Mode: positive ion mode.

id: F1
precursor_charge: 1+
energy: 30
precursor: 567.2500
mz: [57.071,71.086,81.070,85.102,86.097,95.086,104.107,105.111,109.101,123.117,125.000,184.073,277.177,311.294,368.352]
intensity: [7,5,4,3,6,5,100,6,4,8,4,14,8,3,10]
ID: Low-mass fragments fit 104.107 C5H14NO+, 95.086 C7H11+, 86.097 C5H12N+, 71.086 C5H11+. Possible markers: 104.107 (choline). Tentative formulas, best first: C22H39N4O13+, score 0.43. The spectrum may be mixed. Retention 14.2 min.

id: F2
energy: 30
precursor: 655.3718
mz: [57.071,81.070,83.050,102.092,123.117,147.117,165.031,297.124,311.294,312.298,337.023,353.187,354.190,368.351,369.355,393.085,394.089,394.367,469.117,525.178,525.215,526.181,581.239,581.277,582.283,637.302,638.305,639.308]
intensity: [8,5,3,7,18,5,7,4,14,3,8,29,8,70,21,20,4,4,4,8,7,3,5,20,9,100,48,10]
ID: Low-mass fragments fit 102.092 C5H12NO+. The spectrum may be mixed. Retention 14.2 min.

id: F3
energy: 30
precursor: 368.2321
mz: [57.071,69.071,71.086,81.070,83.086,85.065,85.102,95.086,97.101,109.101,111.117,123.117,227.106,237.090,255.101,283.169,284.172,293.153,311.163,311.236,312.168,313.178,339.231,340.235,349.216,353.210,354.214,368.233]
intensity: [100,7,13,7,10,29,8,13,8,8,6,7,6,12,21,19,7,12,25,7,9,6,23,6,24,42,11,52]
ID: Low-mass fragments fit 111.117 C8H15+, 109.101 C8H13+, 97.101 C7H13+, 95.086 C7H11+, 85.102 C6H13+, 85.065 C5H9O+, 83.086 C6H11+, 81.070 C6H9+, 71.086 C5H11+, 69.071 C5H9+. The spectrum may be mixed. Retention 14.2 min.

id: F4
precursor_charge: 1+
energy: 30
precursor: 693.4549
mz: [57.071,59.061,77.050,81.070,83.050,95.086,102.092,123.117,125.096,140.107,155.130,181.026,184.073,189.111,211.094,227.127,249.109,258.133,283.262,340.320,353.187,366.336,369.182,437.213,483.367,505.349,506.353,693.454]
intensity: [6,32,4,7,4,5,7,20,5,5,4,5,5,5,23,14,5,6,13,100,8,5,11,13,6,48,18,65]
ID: The ion is C37H66NaO10+. This ion alone may not settle the call. Retention 14.3 min.

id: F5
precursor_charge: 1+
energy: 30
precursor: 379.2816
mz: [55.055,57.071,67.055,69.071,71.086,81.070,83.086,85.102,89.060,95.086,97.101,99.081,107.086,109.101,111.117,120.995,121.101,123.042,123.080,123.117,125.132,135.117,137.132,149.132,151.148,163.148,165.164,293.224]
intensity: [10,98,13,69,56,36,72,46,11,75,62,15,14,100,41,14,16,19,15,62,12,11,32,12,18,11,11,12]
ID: Ion C21H40NaO4+, likely [M+Na]+ of C21H40O4; structure open. Confidence 0.84. Retention 14.3 min.
Fragment ions: 165.164 C12H21+; 163.148 C12H19+; 151.148 C11H19+; 149.132 C11H17+; 137.132 C10H17+; 135.117 C10H15+; 125.132 C9H17+; 123.080 C8H11O+; 123.042 C5H8NaO2+; 121.101 C9H13+; 111.117 C8H15+; 109.101 C8H13+; 107.086 C8H11+; 99.081 C6H11O+; 97.101 C7H13+; 95.086 C7H11+; 85.102 C6H13+; 83.086 C6H11+; 81.070 C6H9+; 71.086 C5H11+; 69.071 C5H9+; 67.055 C5H7+; 57.071 C4H9+; 55.055 C4H7+

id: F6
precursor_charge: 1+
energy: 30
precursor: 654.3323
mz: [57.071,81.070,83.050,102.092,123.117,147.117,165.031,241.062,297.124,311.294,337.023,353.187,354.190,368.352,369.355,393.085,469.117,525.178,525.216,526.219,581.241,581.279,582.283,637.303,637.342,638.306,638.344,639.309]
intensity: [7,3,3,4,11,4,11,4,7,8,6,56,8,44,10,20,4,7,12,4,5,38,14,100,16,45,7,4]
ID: Ion formula probably C33H54NO8P2+. The call may need more than this one scan. The spectrum may be mixed. Retention 14.3 min.

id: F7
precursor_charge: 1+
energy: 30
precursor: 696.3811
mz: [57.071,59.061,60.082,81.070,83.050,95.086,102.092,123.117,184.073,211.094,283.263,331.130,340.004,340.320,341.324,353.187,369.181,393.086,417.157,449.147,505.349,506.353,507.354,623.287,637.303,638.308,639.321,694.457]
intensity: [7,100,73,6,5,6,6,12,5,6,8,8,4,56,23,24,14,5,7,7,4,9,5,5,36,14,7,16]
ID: Low-mass fragments fit 102.092 C5H12NO+, 95.086 C7H11+, 81.070 C6H9+. Retention 14.3 min.

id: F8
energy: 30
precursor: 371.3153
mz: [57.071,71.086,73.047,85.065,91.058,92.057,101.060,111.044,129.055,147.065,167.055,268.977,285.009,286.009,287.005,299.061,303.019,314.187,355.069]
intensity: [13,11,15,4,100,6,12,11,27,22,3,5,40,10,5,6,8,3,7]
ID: Tentatively Di(2-ethylhexyl) adipate, CCCCC(CC)COC(=O)CCCCC(=O)OCC(CC)CCCC (C22H42O4, [M+H]+). Some main peaks are unassigned, so the spectrum may be mixed. The spectrum may be mixed. Retention 14.3 min.

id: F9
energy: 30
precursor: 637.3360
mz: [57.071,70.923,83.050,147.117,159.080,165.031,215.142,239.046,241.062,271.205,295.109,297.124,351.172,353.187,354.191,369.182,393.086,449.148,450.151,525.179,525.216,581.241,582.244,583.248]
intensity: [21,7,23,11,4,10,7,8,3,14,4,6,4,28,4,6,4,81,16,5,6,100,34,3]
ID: Low-mass fragments fit 147.117 C11H15+, 83.050 C5H7O+. The spectrum may be mixed. Retention 14.3 min.

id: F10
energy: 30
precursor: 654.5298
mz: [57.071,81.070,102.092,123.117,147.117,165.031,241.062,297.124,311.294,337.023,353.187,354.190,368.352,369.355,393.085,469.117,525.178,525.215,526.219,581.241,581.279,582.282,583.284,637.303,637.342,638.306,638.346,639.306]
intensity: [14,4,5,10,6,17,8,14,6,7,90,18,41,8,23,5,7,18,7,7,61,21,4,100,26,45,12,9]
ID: Low-mass fragments fit 147.117 C11H15+. The spectrum may be mixed. Retention 14.3 min.

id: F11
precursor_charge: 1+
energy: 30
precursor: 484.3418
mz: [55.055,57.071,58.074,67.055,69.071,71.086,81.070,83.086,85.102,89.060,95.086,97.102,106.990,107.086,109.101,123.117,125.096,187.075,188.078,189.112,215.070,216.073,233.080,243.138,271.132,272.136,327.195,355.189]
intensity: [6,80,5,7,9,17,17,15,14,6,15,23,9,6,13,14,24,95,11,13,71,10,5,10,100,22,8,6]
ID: Ion formula probably C30H46NO4+. Confidence 0.61. Retention 14.3 min.
Fragment ions: 327.195 C21H27O3+; 243.138 C16H19O2+; 233.080 C13H13O4+; 215.070 C13H11O3+; 189.112 C9H17O4+; 187.075 C12H11O2+; 125.096 C8H13O+; 109.101 C8H13+; 107.086 C8H11+; 97.102 C7H13+; 95.086 C7H11+; 85.102 C6H13+; 83.086 C6H11+; 81.070 C6H9+; 71.086 C5H11+; 69.071 C5H9+; 67.055 C5H7+; 57.071 C4H9+; 55.055 C4H7+

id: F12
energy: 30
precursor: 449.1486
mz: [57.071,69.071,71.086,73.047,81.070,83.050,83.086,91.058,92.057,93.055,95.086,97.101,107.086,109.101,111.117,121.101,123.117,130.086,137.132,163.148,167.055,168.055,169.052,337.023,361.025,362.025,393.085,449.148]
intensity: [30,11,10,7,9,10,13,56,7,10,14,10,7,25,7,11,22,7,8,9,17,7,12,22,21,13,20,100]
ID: Low-mass fragments fit 163.148 C12H19+, 137.132 C10H17+, 130.086 C6H12NO2+, 121.101 C9H13+, 111.117 C8H15+, 109.101 C8H13+, 107.086 C8H11+, 97.101 C7H13+, 95.086 C7H11+, 93.055 C3H9O3+, 83.086 C6H11+, 83.050 C5H7O+, 81.070 C6H9+, 71.086 C5H11+, 69.071 C5H9+. The spectrum may be mixed. Retention 14.3 min.

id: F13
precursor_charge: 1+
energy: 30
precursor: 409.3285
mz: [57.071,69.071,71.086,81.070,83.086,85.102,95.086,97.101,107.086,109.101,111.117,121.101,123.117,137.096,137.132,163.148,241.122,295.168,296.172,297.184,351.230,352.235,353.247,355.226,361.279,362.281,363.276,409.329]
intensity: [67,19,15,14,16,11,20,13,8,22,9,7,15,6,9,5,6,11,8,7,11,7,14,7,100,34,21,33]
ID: Low-mass fragments fit 163.148 C12H19+, 137.132 C10H17+, 121.101 C9H13+, 111.117 C8H15+, 109.101 C8H13+, 107.086 C8H11+, 97.101 C7H13+, 95.086 C7H11+, 85.102 C6H13+, 83.086 C6H11+, 81.070 C6H9+, 71.086 C5H11+, 69.071 C5H9+. Retention 14.3 min.

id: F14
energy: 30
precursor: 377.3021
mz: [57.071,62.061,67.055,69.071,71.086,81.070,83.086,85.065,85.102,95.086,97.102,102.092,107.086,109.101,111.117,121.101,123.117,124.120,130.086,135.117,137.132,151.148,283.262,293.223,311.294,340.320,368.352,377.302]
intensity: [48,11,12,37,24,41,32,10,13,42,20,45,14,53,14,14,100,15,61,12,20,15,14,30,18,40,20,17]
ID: Low-mass fragments fit 151.148 C11H19+, 137.132 C10H17+, 135.117 C10H15+, 130.086 C6H12NO2+, 121.101 C9H13+, 111.117 C8H15+, 109.101 C8H13+, 107.086 C8H11+, 102.092 C5H12NO+, 97.102 C7H13+, 95.086 C7H11+, 85.102 C6H13+, 85.065 C5H9O+, 83.086 C6H11+, 81.070 C6H9+, 71.086 C5H11+, 69.071 C5H9+, 67.055 C5H7+. Tentative formulas, best first: C19H41N2O5+, score 0.08. Retention 14.3 min.

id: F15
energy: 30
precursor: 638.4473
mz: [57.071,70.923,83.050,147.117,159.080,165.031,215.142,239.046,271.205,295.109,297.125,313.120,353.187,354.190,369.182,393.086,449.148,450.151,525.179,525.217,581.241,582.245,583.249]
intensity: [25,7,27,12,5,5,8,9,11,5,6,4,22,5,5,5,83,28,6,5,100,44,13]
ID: Low-mass fragments fit 147.117 C11H15+, 83.050 C5H7O+. The spectrum may be mixed. Retention 14.3 min.

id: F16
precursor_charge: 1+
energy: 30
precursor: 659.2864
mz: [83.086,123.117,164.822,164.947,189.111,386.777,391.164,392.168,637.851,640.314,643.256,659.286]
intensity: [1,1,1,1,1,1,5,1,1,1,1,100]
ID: Low-mass fragments fit 83.086 C6H11+. Retention 14.3 min.

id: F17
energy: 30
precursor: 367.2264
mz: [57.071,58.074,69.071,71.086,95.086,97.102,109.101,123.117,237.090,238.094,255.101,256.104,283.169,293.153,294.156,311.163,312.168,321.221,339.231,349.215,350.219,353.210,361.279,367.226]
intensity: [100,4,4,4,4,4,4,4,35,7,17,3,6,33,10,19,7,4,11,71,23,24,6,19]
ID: The ion is C24H31O3+. The spectrum may be mixed. Retention 14.3 min.

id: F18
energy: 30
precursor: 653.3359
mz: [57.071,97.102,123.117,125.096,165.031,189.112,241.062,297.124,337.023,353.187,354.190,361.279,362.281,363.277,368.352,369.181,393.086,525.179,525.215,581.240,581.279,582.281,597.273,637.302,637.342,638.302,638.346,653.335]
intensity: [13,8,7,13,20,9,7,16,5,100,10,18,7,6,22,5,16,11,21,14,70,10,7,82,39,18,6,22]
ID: Low-mass fragments fit 125.096 C8H13O+, 97.102 C7H13+. Retention 14.4 min.

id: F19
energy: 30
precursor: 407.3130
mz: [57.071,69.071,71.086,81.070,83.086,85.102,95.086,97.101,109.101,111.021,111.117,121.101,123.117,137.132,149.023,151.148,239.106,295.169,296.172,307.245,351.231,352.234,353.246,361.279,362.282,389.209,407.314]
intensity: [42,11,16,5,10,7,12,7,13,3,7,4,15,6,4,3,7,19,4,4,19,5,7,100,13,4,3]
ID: Low-mass fragments fit 137.132 C10H17+, 111.117 C8H15+, 109.101 C8H13+, 97.101 C7H13+, 95.086 C7H11+, 85.102 C6H13+, 83.086 C6H11+, 71.086 C5H11+, 69.071 C5H9+. The spectrum may be mixed. Retention 14.4 min.

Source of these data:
Organism or sample type: Cricetulus griseus
MS platform: Thermo Q Exactive Orbitrap
Extract: acidified chloroform/methanol (1:2)
Material: Golgi membrane from CHO cells
Sample: Golgi membrane sample; chromatography: Reversed phase; ACQUITY BEH C8 column (2.1 × 100 mm, 1.7 µm)
Data set: Analysis of short chain phosphatidylcholine (PC) on the Golgi membrane
